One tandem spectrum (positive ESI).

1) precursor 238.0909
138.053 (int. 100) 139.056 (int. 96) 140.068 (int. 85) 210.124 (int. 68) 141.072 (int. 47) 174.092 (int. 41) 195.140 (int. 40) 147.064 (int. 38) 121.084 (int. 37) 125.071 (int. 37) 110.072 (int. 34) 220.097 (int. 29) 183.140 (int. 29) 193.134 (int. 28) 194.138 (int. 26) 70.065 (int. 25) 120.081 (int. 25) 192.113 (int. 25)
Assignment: Best ion formula, uncertain: C11H13N2O4+. The selected precursor is its M+1 isotope peak. Energy setting: 30.

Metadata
Organism: Bacteroides uniformis
Mass spectrometer: Thermo Orbitrap Exploris 480
This injection: material: culture supernatant; medium: tryptic soy broth; strain: strain E4; chromatography: Reversed phase; CORTECS UPLC T3 (50 x 2.1mm, 1.6um); condition: Control
Title: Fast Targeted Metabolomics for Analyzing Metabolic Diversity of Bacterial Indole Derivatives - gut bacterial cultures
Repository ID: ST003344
